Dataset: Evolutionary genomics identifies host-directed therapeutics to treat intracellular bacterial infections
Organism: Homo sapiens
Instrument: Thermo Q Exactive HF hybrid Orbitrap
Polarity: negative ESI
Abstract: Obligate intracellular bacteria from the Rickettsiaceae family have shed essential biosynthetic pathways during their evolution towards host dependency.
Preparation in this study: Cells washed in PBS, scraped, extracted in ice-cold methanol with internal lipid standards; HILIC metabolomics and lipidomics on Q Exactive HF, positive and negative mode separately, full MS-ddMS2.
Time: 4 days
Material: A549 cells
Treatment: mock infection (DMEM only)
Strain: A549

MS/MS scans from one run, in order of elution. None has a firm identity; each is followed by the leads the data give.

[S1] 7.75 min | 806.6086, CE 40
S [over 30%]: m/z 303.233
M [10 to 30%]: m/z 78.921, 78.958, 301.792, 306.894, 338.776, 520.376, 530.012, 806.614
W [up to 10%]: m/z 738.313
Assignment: Tentative composition C47H85NO7P-. A better scan would help confirm this.
Peaks: 78.958 O3P-; 303.233 C20H31O2-; 520.376 C27H55NO6P-; 806.614 precursor

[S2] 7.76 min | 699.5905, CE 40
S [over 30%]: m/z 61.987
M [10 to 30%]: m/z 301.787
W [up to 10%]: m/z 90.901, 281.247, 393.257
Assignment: Likely inorganic or metal-containing ion.

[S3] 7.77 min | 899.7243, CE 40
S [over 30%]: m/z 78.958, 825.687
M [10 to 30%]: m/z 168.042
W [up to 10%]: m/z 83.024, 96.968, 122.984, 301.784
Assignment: Ion formula C51H100N2O8P-; adduct and structure open.

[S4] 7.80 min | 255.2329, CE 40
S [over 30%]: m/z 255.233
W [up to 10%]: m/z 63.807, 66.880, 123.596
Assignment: Tentative composition C16H31O2-. A better scan would help confirm this.

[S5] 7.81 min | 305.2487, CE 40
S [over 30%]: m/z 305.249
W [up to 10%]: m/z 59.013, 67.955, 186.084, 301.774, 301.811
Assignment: Tentative composition C20H33O2-. A better scan would help confirm this.

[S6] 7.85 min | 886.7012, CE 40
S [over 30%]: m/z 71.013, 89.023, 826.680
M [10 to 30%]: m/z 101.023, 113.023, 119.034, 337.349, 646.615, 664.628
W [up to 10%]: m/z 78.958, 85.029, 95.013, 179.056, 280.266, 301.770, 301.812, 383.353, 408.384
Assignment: Ion formula C50H96NO11-; adduct and structure open.

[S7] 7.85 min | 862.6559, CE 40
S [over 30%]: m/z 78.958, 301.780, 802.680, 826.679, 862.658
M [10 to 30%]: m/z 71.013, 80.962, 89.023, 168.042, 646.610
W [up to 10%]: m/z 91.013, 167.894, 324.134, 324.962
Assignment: Ion formula C48H93ClNO9-; adduct and structure open. Another ion of the same compound would help confirm this.

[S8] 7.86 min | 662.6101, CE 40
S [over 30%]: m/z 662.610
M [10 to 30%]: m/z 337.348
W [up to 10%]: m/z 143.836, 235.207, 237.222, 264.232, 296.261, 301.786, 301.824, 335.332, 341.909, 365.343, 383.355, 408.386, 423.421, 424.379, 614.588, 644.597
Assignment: A weak lead: Cer 42:2;O3, C42H81NO4, [M-H]-.
Peaks: 235.207 C16H27O-; 237.222 C16H29O-; 264.232 C17H30NO-; 335.332 C23H43O-; 337.348 C23H45O-; 365.343 C24H45O2-; 423.421 C28H55O2-; 424.379 C26H50NO3-; 614.588 C41H76NO2- (CH4O2 lost); 644.597 C42H78NO3- (H2O lost); 662.610 precursor
